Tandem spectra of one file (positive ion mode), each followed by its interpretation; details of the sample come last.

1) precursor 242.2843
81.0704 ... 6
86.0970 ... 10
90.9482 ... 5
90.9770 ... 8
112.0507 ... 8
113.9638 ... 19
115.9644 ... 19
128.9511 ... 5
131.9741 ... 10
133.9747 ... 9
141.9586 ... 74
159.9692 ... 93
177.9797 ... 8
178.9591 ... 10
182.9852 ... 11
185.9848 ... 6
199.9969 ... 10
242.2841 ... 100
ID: Reads as inorganic or metal-containing ion. RT = 895 s

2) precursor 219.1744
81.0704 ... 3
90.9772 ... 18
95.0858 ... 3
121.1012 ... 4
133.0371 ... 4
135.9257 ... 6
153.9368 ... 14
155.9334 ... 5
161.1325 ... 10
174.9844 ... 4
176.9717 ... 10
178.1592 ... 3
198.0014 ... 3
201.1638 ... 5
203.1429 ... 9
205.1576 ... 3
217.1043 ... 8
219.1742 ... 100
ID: Composition C15H23O+; not identified further. RT = 896 s

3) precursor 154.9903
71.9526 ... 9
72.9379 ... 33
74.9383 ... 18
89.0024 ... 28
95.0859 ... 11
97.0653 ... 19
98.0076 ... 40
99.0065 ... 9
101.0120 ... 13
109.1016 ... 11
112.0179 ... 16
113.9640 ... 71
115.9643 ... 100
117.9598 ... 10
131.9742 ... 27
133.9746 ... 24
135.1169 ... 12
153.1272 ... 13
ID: Reads as inorganic or metal-containing ion. RT = 896 s

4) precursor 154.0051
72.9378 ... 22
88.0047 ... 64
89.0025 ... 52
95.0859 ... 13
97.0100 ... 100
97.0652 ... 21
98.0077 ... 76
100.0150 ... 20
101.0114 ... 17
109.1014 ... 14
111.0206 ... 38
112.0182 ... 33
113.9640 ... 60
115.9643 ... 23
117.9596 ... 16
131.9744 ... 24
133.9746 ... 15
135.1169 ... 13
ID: No confident formula. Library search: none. RT = 896 s

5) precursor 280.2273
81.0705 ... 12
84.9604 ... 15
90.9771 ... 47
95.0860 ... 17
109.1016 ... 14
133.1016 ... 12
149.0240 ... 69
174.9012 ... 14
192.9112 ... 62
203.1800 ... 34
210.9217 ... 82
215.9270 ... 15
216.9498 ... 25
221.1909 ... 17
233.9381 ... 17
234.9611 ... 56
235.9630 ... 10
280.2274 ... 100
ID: Best ion formula, uncertain: C17H30NO2+. This spectrum alone may not be enough to confirm it. Much of the strong signal is not assigned to this ion. RT = 897 s

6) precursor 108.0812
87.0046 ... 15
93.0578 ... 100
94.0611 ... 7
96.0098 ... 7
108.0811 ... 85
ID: [M+H]+ of C7H9N; best candidate, uncertain: N-Methylaniline, CNc1ccccc1. Likely class: Organonitrogen compounds. RT = 897 s.
Chance of each structure for C7H9N [M+H]+: N-Methylaniline, CNc1ccccc1, p=0.58 | something else, p=0.42
Peak assignments: 93.0578 C6H7N+• | 108.0811 C7H10N+ (precursor)

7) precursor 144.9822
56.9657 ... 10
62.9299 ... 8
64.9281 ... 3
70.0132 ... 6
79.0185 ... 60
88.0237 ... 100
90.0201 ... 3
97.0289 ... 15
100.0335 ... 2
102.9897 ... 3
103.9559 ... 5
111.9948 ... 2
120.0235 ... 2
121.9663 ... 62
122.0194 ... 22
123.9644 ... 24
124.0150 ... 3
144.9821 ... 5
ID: No confident formula. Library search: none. RT = 898 s

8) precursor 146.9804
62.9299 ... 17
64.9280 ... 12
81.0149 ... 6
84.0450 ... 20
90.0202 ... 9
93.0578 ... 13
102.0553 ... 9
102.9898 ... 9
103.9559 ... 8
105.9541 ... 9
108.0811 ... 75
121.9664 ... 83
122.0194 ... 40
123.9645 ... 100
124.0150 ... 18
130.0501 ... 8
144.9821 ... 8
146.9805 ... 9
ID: No confident formula. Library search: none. RT = 899 s

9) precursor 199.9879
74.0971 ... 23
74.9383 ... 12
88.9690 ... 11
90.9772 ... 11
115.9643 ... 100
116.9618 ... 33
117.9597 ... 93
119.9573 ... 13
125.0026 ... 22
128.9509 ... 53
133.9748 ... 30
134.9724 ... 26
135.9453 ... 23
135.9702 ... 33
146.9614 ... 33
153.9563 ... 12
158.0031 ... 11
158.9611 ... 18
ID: Reads as inorganic or metal-containing ion. RT = 900 s

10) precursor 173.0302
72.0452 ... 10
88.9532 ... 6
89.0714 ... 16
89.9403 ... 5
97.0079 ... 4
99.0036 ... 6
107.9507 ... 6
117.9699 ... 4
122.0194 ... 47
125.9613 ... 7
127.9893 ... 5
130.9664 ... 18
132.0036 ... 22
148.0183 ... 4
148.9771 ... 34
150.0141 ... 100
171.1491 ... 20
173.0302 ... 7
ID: No confident formula. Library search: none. RT = 900 s

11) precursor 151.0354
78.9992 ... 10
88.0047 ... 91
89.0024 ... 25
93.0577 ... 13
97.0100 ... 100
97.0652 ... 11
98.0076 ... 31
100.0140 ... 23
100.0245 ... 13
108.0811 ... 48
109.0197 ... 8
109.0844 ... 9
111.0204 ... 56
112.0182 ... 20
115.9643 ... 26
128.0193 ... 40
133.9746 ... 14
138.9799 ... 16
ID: No confident formula. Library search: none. RT = 902 s

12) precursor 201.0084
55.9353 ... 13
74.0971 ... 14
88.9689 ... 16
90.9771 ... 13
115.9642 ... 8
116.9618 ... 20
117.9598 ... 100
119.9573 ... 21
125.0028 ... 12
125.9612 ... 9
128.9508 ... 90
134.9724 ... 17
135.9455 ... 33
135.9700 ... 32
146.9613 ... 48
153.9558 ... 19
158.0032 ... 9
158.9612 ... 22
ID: Reads as inorganic or metal-containing ion. RT = 902 s

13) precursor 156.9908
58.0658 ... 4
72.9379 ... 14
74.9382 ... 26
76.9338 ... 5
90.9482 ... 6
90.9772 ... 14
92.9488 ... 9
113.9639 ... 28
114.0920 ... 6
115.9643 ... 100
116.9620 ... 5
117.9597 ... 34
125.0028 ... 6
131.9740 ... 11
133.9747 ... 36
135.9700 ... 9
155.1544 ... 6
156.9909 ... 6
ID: Reads as inorganic or metal-containing ion. RT = 903 s

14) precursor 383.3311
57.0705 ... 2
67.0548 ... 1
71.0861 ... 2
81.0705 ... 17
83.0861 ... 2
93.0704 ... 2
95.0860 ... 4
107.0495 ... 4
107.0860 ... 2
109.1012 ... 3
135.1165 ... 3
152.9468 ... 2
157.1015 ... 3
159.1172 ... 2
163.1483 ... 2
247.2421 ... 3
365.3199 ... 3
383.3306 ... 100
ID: [M+H]+ of C27H42O; a weak lead is 3,5-cholestadien-7-one, CC(C)CCCC(C)C1CCC2C3C(=O)C=C4C=CCCC4(C)C3CCC12C or something close to it. Likely class: Steroids and steroid derivatives. RT = 903 s.
Chance of each structure for C27H42O [M+H]+: 3,5-cholestadien-7-one, CC(C)CCCC(C)C1CCC2C3C(=O)C=C4C=CCCC4(C)C3CCC12C, p=0.23 | CC(C)CCCC(C)C1CCC2C3=CC=C4CC(=O)CCC4(C)C3CCC21C, p=0.20 | CC(C)CCCC(C)C1CCC2C3=CC(=O)C4CC=CCC4(C)C3CCC21C, p=0.06 | something else, p=0.51
Peak assignments: 57.0705 C4H9+ | 67.0548 C5H7+ | 71.0861 C5H11+ | 81.0705 C6H9+ | 83.0861 C6H11+ | 93.0704 C7H9+ | 95.0860 C7H11+ | 107.0495 C7H7O+ | 107.0860 C8H11+ | 109.1012 C8H13+ | 135.1165 C10H15+ | 157.1015 C12H13+ | 159.1172 C12H15+ | 163.1483 C12H19+ | 247.2421 C18H31+ (loss of C9H12O) | 383.3306 C27H43O+ (precursor)

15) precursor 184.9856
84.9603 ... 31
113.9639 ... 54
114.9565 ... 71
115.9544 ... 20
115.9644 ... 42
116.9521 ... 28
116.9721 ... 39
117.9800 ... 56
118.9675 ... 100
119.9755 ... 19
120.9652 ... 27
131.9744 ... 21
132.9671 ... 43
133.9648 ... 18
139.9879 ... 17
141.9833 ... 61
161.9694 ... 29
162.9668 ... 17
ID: Reads as inorganic or metal-containing ion. RT = 904 s

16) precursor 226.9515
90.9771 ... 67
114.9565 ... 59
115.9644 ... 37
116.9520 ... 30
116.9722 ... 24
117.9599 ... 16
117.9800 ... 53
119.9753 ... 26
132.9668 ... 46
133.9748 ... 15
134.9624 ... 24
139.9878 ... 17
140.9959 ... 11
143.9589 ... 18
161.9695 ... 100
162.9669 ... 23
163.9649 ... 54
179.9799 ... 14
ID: Reads as inorganic or metal-containing ion. RT = 904 s

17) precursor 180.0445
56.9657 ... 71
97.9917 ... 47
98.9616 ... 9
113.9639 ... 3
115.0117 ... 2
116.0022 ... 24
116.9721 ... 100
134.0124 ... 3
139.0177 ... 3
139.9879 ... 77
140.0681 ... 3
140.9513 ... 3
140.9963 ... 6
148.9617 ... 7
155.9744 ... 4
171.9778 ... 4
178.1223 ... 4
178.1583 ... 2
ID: Reads as inorganic or metal-containing ion. RT = 904 s

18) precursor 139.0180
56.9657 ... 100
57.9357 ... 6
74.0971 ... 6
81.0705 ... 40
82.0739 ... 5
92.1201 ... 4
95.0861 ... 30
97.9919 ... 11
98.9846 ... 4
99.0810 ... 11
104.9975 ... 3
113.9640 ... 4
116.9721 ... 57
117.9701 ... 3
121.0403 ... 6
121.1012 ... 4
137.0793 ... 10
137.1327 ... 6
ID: No confident formula. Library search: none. RT = 905 s

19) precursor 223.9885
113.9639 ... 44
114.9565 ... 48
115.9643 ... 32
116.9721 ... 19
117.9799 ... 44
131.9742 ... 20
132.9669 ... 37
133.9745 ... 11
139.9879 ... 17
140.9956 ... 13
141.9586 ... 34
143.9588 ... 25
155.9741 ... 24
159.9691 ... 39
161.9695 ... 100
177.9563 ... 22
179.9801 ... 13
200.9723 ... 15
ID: Reads as inorganic or metal-containing ion. RT = 905 s

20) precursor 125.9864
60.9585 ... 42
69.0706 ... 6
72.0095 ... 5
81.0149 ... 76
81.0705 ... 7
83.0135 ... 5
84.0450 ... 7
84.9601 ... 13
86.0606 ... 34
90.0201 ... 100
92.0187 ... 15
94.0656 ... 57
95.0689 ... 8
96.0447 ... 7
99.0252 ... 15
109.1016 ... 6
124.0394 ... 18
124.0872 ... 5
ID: No confident formula. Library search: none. RT = 905 s

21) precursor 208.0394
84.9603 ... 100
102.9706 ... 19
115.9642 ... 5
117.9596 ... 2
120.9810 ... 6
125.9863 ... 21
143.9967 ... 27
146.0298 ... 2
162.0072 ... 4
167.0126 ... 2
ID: Reads as calcium adduct ion (CaC7H10N3O2+). RT = 906 s

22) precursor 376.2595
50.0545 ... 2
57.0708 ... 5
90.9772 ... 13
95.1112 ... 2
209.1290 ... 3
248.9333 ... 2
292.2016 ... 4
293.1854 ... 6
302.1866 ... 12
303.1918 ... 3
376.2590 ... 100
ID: Composition C21H34N3O3+; not identified further. RT = 906 s

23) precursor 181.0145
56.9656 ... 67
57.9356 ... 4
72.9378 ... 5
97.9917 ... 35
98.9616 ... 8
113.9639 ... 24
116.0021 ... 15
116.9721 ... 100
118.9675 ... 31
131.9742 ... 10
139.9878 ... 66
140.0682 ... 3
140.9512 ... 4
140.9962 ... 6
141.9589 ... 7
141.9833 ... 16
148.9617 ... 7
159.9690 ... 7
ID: Reads as inorganic or metal-containing ion. RT = 906 s

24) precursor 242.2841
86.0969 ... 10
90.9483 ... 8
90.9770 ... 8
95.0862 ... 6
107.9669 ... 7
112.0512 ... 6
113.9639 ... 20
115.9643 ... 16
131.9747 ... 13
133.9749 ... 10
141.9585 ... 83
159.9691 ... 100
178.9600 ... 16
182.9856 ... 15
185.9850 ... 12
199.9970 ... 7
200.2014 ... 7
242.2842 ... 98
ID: Reads as inorganic or metal-containing ion. RT = 907 s

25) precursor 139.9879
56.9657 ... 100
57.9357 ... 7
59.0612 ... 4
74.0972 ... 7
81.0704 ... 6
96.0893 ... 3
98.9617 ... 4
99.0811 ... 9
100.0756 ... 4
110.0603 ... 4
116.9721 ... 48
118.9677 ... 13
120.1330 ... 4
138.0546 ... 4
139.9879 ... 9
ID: Reads as inorganic or metal-containing ion. RT = 907 s

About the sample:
Organism or sample type: Streptomyces nojiriensis
Instrument: Q Exactive HF
Study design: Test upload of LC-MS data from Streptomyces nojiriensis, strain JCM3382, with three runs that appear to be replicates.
Strain: JCM3382
Study: Test upload 20210730 test Data set
Keywords: none
